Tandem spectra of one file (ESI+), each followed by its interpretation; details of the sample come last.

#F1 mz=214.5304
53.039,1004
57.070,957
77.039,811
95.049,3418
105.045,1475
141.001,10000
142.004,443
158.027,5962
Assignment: Formula: undetermined. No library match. RT 1.1 min. CE 30.

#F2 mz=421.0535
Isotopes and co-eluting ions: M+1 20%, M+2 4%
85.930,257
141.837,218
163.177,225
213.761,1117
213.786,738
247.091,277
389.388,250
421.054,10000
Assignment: Ion formula C17H18KO10+; adduct and structure open. Another ion of the same compound would help confirm this. RT 1.3 min. CE 30.

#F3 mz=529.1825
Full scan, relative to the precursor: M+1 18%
130.065,10000 C9H8N+
494.145,552 C26H24NO9+
512.155,1295 C26H26NO10+
Assignment: Tentative composition C26H29N2O10+. Estimated probability 0.65. RT 1.3 min. CE 30.

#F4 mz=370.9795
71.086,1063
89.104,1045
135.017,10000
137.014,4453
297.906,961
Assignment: Fragments with one fitting formula: 71.086 C5H11+. Formula candidates: C7H9N4O10P2+ 0.12. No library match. RT 0.8 min. CE 30.

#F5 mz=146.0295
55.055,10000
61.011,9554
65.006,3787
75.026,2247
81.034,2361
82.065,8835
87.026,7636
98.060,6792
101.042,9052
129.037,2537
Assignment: Formula: undetermined. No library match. The spectrum may be mixed. RT 1.2 min. CE 30.

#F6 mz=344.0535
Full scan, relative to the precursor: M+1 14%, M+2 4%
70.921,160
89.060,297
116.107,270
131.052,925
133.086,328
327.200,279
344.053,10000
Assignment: Ion formula C15H15KNO6+; adduct and structure open. Another ion of the same compound would help confirm this. RT 1.4 min. CE 30.

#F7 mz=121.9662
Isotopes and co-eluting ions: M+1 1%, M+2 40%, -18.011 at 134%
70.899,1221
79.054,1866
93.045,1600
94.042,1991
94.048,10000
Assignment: Formula: undetermined. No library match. RT 1.7 min. CE 30.

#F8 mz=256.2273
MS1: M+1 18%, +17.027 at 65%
69.070,1948 C5H9+
95.086,2698 C7H11+
97.101,2576 C7H13+
111.117,1617 C8H15+
161.096,1597
203.108,2466
203.180,2625 C15H23+
221.117,5908
221.190,1621 C15H25O+
239.128,10000
Assignment: Tentative composition C15H30NO2+. Estimated probability 0.89. RT 1.0 min. CE 30.

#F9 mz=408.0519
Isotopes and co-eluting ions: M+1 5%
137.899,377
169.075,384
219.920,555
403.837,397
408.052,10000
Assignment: Ion formula C16H19KNO7S+; adduct and structure open. Another ion of the same compound would help confirm this. RT 1.7 min. CE 30.

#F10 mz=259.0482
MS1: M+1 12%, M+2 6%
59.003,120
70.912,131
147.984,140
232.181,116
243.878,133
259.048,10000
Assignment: Ion formula C11H12KN2O3+; adduct and structure open. Another ion of the same compound would help confirm this. RT 1.5 min. CE 30.

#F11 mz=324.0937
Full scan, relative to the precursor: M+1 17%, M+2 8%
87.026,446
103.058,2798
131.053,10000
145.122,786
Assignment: Formula candidates: C12H22NO5S2+ 0.82; C15H19ClN3OS+ 0.18. The first would be C12H21NO5S2 as [M+H]+. Assuming C12H22NO5S2+: fragment formulas: 145.122 C8H17O2+, 131.053 C6H11OS+, 103.058 C5H11S+, 87.026 C4H7S+. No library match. RT 1.9 min. CE 30.

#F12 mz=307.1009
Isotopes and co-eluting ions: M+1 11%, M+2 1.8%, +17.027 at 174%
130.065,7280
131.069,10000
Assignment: Ion formula C15H16NO6+; adduct and structure open. What was isolated is the M+1 isotope of that ion. RT 1.4 min. CE 30.

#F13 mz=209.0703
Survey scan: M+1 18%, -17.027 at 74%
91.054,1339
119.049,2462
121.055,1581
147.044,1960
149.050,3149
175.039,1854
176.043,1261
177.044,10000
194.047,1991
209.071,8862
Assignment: Precursor loses CH4O to 177.044, C2H4O2 to 149.050. Fragments with one fitting formula: 91.054 C7H7+. Formula: undetermined. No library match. RT 3.0 min. CE 30.

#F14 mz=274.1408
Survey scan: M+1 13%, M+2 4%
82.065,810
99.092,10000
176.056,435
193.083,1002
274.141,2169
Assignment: Formula candidates: C12H24N3S2+ 0.87. The first would be C12H23N3S2 as [M+H]+. Assuming C12H24N3S2+: main product ions: 193.083 C7H17N2S2+, 176.056 C7H14NS2+, 99.092 C5H11N2+, 82.065 C5H8N+. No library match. RT 2.4 min. CE 30.

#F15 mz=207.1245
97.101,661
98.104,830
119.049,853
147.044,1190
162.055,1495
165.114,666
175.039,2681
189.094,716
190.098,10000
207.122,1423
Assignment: Ion formula C9H20NO2S+; adduct and structure open. What was isolated is the M+1 isotope of that ion. RT 1.9 min. CE 30.

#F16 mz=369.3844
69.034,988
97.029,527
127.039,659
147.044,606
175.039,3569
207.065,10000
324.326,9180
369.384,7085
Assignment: Ion formula C23H49N2O+; adduct and structure open. The spectrum may be mixed. RT 1.9 min. CE 30.

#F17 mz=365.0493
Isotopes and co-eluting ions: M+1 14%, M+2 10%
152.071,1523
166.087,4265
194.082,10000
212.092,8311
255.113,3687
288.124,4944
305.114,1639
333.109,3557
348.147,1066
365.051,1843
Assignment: Tentative composition C12H22KO6S2+. Another ion of the same compound would help confirm this. Much of the strong signal is not assigned to this ion. RT 2.0 min. CE 30.

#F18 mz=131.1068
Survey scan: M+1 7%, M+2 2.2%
73.065,10000 C4H9O+
Assignment: Likely formula C7H14O2 ([M+H]+, ion C7H15O2+). Estimated probability 0.78. RT 1.0 min. CE 30.

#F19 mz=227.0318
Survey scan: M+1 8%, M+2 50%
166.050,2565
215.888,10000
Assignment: Ion formula C8H12KO5+; adduct and structure open. Another ion of the same compound would help confirm this. RT 1.6 min. CE 30.

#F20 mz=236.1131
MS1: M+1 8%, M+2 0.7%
57.034,767 C3H5O+
81.001,790
159.065,10000 C7H11O4+
219.048,1182
219.124,7856
Assignment: Likely triacetin, CC(=O)OCC(COC(C)=O)OC(C)=O (C9H14O6, [M+NH4]+). This scan alone may not settle the call. Estimated probability 0.78. RT 0.9 min. CE 30.
Candidates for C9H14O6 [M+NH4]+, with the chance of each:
- triacetin, CC(=O)OCC(COC(C)=O)OC(C)=O, p=0.78
- 1,1-diacetyloxypropan-2-yl acetate, CC(=O)OC(C)C(OC(C)=O)OC(C)=O, p=0.04
- none of these, p=0.18

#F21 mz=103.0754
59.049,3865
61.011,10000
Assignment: Likely formula C5H10O2 ([M+H]+, ion C5H11O2+). The spectrum may be mixed. RT 1.2 min. CE 30.

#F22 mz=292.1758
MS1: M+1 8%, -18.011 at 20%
89.060,622 C4H9O2+
95.086,10000 C7H11+
107.070,1365 C4H11O3+
113.096,1385 C7H13O+
130.065,467
155.106,1799 C9H15O2+
215.129,2954
243.098,426
244.102,4487
269.057,3186
Assignment: Likely formula C13H22O6 ([M+NH4]+, ion C13H26NO6+). Class: Carboxylic acids and derivatives. This scan alone may not settle the call. Estimated probability 0.93. RT 0.9 min. CE 30.

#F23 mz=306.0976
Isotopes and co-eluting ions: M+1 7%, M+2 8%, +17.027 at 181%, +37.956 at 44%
130.065,10000 C9H8N+
Assignment: Tentative composition C15H16NO6+. Estimated probability 0.81. RT 1.7 min. CE 30.

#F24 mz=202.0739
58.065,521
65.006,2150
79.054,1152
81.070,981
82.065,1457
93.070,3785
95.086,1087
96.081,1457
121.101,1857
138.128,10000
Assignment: Fragments with one fitting formula: 96.081 C6H10N+, 95.086 C7H11+, 93.070 C7H9+, 82.065 C5H8N+, 81.070 C6H9+, 79.054 C6H7+, 58.065 C3H8N+. Formula: undetermined. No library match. The spectrum may be mixed. RT 1.1 min. CE 30.

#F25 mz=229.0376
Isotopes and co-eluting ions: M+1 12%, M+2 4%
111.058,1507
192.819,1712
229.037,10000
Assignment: Ion formula C10H10KN2O2+; adduct and structure open. Another ion of the same compound would help confirm this. RT 1.5 min. CE 30.

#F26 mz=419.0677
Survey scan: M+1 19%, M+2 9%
57.070,1346 C4H9+
71.086,1379 C5H11+
144.889,1045
149.023,1066 C8H5O3+
201.016,1506 C6H10KO5+
209.012,2200
225.996,1617
254.999,10000 C11H8KN2OS+
388.052,9302
415.725,1013
Assignment: Likely formula C17H20N2O6S ([M+K]+, ion C17H20KN2O6S+). Another ion of the same compound would help confirm this. Estimated probability 0.76. RT 1.6 min. CE 30.

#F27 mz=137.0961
67.054,846 C5H7+
91.054,1215 C7H7+
93.070,757 C7H9+
94.041,421 C6H6O+•
105.034,760
109.101,1996 C8H13+
119.086,924 C9H11+
122.036,1235
122.073,2952 C8H10O+•
137.096,10000 C9H13O+ precursor
Assignment: Likely formula C9H12O ([M+H]+, ion C9H13O+). Estimated probability 0.87. The spectrum may be mixed. RT 2.1 min. CE 30.
Candidates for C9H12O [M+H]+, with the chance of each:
- 2,4,4-trimethylcyclohexa-2,5-dien-1-one, CC1=CC(C)(C)C=CC1=O, p=0.11
- 2,3,6-Trimethylphenol, Cc1ccc(C)c(O)c1C, p=0.11
- 2,3,5-trimethylphenol, Cc1cc(C)c(C)c(O)c1, p=0.09
- 2,3,4-trimethylcyclohexa-2,5-dien-1-one, CC1=C(C)C(C)C=CC1=O, p=0.06
- 3,4,5-trimethylphenol, Cc1cc(O)cc(C)c1C, p=0.06
- none of these, p=0.57

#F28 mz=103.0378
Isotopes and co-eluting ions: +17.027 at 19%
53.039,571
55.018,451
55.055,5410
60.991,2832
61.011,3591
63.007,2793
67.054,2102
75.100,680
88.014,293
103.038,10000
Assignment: Precursor loses C3H6 to 60.991. Fragments with one fitting formula: 55.055 C4H7+, 55.018 C3H3O+, 53.039 C4H5+. Formula: undetermined. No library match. RT 1.2 min. CE 30.

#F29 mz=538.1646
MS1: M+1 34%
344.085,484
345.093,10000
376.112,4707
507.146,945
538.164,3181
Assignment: Precursor loses C6H10O5 to 376.112. Formula candidates: C27H28N3O7S+ 0.32. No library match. RT 1.7 min. CE 30.

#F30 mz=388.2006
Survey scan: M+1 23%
69.070,6846 C5H9+
85.028,946 C4H5O2+
109.065,420 C7H9O+
111.117,10000 C8H15+
191.110,4744 C9H19O2S+
191.143,456 C13H19O+
193.989,3711
209.121,6973 C9H21O3S+
209.153,488 C13H21O2+
Assignment: Likely formula C15H30O8S ([M+NH4]+, ion C15H34NO8S+). Estimated probability 0.86. RT 2.5 min. CE 30.

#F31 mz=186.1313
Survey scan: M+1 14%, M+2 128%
79.054,1450 C6H7+
81.070,1029 C6H9+
82.065,1390 C5H8N+
93.070,3538 C7H9+
96.081,1265 C6H10N+
121.101,1962 C9H13+
123.081,1748
138.128,10000 C9H16N+
151.076,2925
186.131,1798 C10H20NS+ precursor
Assignment: Likely formula C10H19NS ([M+H]+, ion C10H20NS+). Estimated probability 0.84. RT 0.9 min. CE 30.
Candidates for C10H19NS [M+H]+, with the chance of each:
- 9-Methylthiononanenitrile, CSCCCCCCCCC#N, p=0.21
- none of these, p=0.79

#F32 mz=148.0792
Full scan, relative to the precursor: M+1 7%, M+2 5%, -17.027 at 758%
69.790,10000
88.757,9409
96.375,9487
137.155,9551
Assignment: Ion formula C6H14NOS+; adduct and structure open. Another ion of the same compound would help confirm this. Much of the strong signal is not assigned to this ion. RT 1.1 min. CE 30.

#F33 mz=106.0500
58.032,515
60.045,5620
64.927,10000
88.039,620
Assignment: Ion formula C3H8NO3+; adduct and structure open. This scan alone may not settle the call. Much of the strong signal is not assigned to this ion. RT 0.7 min. CE 30.

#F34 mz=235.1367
69.070,2637 C5H9+
95.086,498 C7H11+
111.117,624 C8H15+
121.102,552 C9H13+
139.112,590 C9H15O+
175.115,722 C9H19OS+
203.110,10000 C10H19O2S+
235.136,898 C11H23O3S+ precursor
Assignment: Likely formula C11H22O3S ([M+H]+, ion C11H23O3S+). Estimated probability 0.89. RT 1.1 min. CE 30.
Candidates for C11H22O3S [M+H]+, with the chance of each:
- COC(=O)CCCCCCCC[S+](C)[O-] (in silico), p=0.19
- none of these, p=0.81

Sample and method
Species: Arabidopsis thaliana
Instrument: Thermo Q Exactive HF hybrid Orbitrap
Sample: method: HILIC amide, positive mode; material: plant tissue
Data set: Arabidopsis Nit1 knockout metabolomics
